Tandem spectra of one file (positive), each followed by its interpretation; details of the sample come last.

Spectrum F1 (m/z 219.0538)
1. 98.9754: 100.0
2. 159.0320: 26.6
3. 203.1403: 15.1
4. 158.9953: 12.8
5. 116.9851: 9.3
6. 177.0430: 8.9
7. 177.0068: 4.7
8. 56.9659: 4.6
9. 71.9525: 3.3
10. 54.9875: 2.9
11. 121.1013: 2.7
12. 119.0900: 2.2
Reads as metal adduct ion. RT = 3.7 min

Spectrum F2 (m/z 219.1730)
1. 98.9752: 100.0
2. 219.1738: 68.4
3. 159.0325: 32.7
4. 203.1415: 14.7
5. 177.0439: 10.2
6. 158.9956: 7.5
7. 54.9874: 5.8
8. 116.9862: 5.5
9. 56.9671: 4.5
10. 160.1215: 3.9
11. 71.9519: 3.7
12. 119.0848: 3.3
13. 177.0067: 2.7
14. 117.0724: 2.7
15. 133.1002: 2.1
Tentative composition C15H23O+. This spectrum alone may not be enough to confirm it. Some main peaks are unassigned, so the spectrum may be mixed. RT = 5.0 min

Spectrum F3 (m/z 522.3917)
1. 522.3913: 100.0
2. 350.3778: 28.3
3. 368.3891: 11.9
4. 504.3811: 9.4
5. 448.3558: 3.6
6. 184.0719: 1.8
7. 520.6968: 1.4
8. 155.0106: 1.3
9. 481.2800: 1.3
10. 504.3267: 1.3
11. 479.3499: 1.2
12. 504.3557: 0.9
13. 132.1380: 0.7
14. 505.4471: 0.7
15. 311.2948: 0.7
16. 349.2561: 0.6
A weak lead: LPE O-22:1, C27H56NO6P, [M+H]+. RT = 4.8 min.
Fragment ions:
  m/z 155.0106 C3H8O5P+
  m/z 184.0719 C5H15NO4P+
  m/z 350.3778 C24H48N+
  m/z 368.3891 C24H50NO+
  m/z 448.3558 C24H51NO4P+ loss of C3H6O2
  m/z 479.3499 C25H52O6P+ loss of C2H5N
  m/z 504.3811 C27H55NO5P+ loss of H2O
  m/z 522.3913 C27H57NO6P+ (precursor)

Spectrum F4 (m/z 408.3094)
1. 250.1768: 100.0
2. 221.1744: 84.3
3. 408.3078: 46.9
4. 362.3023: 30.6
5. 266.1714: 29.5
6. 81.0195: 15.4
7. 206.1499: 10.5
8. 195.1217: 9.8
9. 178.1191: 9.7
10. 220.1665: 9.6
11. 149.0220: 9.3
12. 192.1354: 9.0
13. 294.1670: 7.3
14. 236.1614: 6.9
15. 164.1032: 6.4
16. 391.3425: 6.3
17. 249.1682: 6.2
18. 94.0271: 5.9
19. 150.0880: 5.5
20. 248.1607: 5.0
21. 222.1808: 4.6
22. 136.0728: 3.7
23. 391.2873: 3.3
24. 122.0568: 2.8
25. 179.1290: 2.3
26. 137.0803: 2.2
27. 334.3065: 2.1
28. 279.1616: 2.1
Ion formula C24H42NO4+; adduct and structure open. This scan alone may not settle the call. RT = 3.4 min

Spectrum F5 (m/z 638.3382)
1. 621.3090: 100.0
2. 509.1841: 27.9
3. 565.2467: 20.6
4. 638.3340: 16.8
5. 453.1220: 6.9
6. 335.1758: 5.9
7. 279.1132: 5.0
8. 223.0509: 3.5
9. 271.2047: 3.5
Tentative composition C33H54NO7P2+. RT = 4.7 min.
Fragment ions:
  m/z 453.1220 C21H27O7P2+
  m/z 509.1841 C25H35O7P2+
  m/z 565.2467 C29H43O7P2+ loss of C4H11N
  m/z 621.3090 C33H51O7P2+ loss of NH3
  m/z 638.3340 C33H54NO7P2+ (precursor)
Ranked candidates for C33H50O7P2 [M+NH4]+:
  CC(C)(C)c1ccc(OP2OCC3(CO2)COP(=O)(Oc2ccc(C(C)(C)C)cc2C(C)(C)C)OC3)c(C(C)(C)C)c1, p=0.39
  other, p=0.61

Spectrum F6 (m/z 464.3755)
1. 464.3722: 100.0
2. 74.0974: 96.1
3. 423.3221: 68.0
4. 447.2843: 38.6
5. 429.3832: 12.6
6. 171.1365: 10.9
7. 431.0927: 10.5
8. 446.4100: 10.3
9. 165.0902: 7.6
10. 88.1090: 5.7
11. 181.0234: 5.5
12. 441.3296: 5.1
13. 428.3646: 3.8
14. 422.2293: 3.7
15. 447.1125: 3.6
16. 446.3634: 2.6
Tentative composition C28H50NO4+. This scan alone may not settle the call. RT = 3.7 min

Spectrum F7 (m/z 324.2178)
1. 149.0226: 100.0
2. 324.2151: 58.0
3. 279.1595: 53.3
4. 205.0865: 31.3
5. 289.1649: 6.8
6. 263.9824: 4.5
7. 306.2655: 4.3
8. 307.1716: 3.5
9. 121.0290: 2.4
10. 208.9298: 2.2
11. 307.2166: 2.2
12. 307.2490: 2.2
Precursor loses C2H7N to 279.1595. Formula candidates: C18H30NO4+, score 0.32. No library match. RT = 3.8 min

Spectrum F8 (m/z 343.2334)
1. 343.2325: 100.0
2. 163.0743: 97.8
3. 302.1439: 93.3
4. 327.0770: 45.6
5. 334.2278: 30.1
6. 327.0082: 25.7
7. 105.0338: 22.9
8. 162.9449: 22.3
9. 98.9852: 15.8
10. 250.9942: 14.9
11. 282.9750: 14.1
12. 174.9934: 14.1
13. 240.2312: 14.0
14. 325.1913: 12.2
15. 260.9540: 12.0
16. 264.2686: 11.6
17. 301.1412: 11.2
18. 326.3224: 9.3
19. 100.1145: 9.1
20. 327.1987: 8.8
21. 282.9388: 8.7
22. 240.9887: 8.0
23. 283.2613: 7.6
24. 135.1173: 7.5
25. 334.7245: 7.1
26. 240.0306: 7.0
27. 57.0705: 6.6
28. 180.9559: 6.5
Low-mass fragments fit 135.1173 C10H15+, 57.0705 C4H9+. No formula scored well. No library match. RT = 4.4 min

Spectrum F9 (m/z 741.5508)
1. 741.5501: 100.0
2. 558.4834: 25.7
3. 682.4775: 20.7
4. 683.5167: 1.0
Ion C39H79N2NaO7P+, likely [M+Na]+ of C39H79N2O7P; structure open. RT = 4.9 min.
Fragment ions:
  m/z 682.4775 C36H70NNaO7P+ loss of C3H9N
  m/z 741.5501 C39H79N2NaO7P+ (precursor)

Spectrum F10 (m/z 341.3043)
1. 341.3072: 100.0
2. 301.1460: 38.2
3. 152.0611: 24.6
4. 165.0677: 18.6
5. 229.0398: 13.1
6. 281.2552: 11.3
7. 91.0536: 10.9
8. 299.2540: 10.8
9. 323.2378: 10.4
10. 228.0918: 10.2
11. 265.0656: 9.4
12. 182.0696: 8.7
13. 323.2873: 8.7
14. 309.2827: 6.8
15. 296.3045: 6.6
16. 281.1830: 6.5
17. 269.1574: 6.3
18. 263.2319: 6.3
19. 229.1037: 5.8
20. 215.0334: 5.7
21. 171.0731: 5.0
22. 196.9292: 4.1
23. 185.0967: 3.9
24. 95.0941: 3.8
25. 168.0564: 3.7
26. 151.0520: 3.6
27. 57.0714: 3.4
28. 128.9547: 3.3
Tentative composition C21H41O3+. This scan alone may not settle the call. RT = 3.8 min

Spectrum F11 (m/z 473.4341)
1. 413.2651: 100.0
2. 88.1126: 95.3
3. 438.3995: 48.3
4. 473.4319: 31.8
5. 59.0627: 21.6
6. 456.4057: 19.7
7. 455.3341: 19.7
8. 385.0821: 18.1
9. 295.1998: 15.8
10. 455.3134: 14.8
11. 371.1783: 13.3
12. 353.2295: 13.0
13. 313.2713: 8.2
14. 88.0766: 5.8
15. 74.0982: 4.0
Precursor loses H2O + NH3 to 438.3995. Low-mass fragments fit 88.1126 C5H14N+, 88.0766 C4H10NO+. No formula scored well. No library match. RT = 3.4 min

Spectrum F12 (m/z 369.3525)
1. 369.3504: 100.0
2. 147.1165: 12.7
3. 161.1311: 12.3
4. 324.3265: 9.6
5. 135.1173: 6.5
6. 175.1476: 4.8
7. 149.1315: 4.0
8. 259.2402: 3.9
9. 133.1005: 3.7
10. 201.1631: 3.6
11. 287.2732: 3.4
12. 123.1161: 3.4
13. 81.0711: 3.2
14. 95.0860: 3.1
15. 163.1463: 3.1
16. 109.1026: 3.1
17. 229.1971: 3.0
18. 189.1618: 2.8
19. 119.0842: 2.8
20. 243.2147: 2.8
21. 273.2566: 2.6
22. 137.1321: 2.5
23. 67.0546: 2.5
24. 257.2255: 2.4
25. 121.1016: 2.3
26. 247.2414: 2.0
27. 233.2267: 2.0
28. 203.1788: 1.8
[M+H-H2O]+ of C27H46O; a weak lead is Cholesterol, CC(C)CCCC(C)C1CCC2C3CC=C4CC(O)CCC4(C)C3CCC12C or something close to it. RT = 4.2 min.
Fragment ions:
  m/z 67.0546 C5H7+
  m/z 95.0860 C7H11+
  m/z 121.1016 C9H13+
  m/z 123.1161 C9H15+
  m/z 133.1005 C10H13+
  m/z 135.1173 C10H15+
  m/z 137.1321 C10H17+
  m/z 147.1165 C11H15+
  m/z 149.1315 C11H17+
  m/z 175.1476 C13H19+
  m/z 201.1631 C15H21+
  m/z 203.1788 C15H23+
  m/z 233.2267 C17H29+
  m/z 247.2414 C18H31+
  m/z 257.2255 C19H29+
  m/z 259.2402 C19H31+
  m/z 273.2566 C20H33+ loss of C7H12
  m/z 287.2732 C21H35+ loss of C6H10
  m/z 369.3504 C27H45+ (precursor)
Ranked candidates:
  5-beta-cholestan-3-beta,6-beta-diol, CC(C)CCCC(C)C1CCC2C3CC(O)C4CC(O)CCC4(C)C3CCC12C as [M+H-2H2O]+, p=0.09
  Cholesterol, CC(C)CCCC(C)C1CCC2C3CC=C4CC(O)CCC4(C)C3CCC12C as [M+H-H2O]+, p=0.06
  CCCCCCC(C)C1CCC2C3CC=C4CC(O)CCC4(C)C3CCC12C as [M+H-H2O]+, p=0.04
  other, p=0.81

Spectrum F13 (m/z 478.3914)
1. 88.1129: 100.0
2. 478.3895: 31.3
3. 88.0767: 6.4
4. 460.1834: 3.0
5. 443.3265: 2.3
Tentative composition C29H52NO4+. RT = 3.3 min.
Fragment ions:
  m/z 88.0767 C4H10NO+
  m/z 88.1129 C5H14N+
  m/z 478.3895 C29H52NO4+ (precursor)

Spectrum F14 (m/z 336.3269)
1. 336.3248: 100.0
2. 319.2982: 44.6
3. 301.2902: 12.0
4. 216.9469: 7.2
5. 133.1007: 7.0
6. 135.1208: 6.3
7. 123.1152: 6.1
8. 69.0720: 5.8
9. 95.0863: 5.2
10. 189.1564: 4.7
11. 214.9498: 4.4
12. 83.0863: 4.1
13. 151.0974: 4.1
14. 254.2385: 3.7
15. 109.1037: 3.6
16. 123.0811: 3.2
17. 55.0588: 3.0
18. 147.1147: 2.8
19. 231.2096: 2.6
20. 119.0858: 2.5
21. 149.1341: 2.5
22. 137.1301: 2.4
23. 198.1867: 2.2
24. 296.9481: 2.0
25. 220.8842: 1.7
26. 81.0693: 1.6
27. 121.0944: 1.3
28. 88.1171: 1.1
Tentative composition C22H42NO+. RT = 3.9 min.
Fragment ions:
  m/z 83.0863 C6H11+
  m/z 95.0863 C7H11+
  m/z 119.0858 C9H11+
  m/z 123.0811 C8H11O+
  m/z 133.1007 C10H13+
  m/z 301.2902 C22H37+ loss of H2O + NH3
  m/z 319.2982 C22H39O+ loss of NH3
  m/z 336.3248 C22H42NO+ (precursor)

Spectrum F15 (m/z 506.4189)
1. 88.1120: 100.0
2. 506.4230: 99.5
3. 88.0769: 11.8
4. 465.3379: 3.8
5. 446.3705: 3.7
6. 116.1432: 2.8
Low-mass fragments fit 88.1120 C5H14N+. Formula candidates: C31H56NO4+, score 0.29. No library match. RT = 5.0 min

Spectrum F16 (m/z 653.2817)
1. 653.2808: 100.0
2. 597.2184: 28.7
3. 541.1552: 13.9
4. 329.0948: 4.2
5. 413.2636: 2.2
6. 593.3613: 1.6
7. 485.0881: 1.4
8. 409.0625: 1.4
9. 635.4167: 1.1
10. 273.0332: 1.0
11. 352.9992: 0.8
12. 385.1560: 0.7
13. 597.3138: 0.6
Precursor loses C4H8 to 597.2184. Formula candidates: C36H42N2NaO8+, score 0.13. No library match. RT = 3.8 min

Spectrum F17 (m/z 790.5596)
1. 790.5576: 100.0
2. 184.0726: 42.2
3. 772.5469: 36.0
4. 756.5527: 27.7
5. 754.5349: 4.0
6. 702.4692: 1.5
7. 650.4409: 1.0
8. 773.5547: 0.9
Tentative composition C42H81NO10P+. RT = 4.5 min.
Fragment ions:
  m/z 184.0726 C5H15NO4P+
  m/z 754.5349 C42H77NO8P+ loss of 2 H2O
  m/z 772.5469 C42H79NO9P+ loss of H2O
  m/z 790.5576 C42H81NO10P+ (precursor)

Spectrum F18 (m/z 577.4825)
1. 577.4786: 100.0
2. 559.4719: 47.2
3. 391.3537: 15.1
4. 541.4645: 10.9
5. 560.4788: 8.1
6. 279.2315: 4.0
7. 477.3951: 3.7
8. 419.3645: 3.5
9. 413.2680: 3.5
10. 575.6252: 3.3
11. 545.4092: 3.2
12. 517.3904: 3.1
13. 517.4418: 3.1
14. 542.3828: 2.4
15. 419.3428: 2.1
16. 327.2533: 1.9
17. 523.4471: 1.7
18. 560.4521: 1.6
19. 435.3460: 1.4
Ion C36H65O5+, likely [M+H]+ of C36H64O5; structure open. RT = 3.6 min.
Fragment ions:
  m/z 279.2315 C18H31O2+
  m/z 477.3951 C30H53O4+
  m/z 541.4645 C36H61O3+ loss of 2 H2O
  m/z 559.4719 C36H63O4+ loss of H2O
  m/z 560.4788 C36H64O4+•
  m/z 577.4786 C36H65O5+ (precursor)

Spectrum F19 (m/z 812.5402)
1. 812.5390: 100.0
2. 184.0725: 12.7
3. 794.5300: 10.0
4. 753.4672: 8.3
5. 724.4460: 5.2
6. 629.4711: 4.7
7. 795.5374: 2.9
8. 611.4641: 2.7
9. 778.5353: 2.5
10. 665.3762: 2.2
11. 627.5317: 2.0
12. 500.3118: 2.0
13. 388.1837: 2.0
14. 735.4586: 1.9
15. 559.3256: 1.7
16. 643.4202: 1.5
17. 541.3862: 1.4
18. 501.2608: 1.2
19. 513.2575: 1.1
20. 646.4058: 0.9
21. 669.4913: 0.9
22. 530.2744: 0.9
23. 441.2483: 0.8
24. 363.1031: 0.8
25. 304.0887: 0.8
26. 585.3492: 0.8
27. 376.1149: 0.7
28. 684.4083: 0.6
Ion C44H79NO10P+, likely [M+H]+ of C44H78NO10P; structure open. Likely class: Glycerophospholipids. RT = 4.5 min.
Fragment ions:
  m/z 184.0725 C5H15NO4P+
  m/z 376.1149 C15H23NO8P+
  m/z 500.3118 C26H47NO6P+
  m/z 501.2608 C25H42O8P+
  m/z 559.3256 C28H50NO8P+•
  m/z 627.5317 C41H71O4+
  m/z 643.4202 C34H62NO8P+•
  m/z 646.4058 C33H61NO9P+
  m/z 735.4586 C41H68O9P+ loss of C3H11NO
  m/z 753.4672 C41H70O10P+ loss of C3H9N
  m/z 794.5300 C44H77NO9P+ loss of H2O
  m/z 795.5374 C44H78NO9P+•
  m/z 812.5390 C44H79NO10P+ (precursor)

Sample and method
Organism: Homo sapiens
Preparation in this study: Serum lipid extraction.
Study design: Serum lipidomics of patients with secondary progressive multiple sclerosis (SPMS) compared with benign multiple sclerosis (BMS). The aim is to find lipid biomarkers that distinguish SPMS from BMS. Pooled plasma, lipid standards and experiment pool runs serve as controls.
This injection: method: LC-QTOF positive mode; clinical group: secondary progressive multiple sclerosis; material: serum
Project: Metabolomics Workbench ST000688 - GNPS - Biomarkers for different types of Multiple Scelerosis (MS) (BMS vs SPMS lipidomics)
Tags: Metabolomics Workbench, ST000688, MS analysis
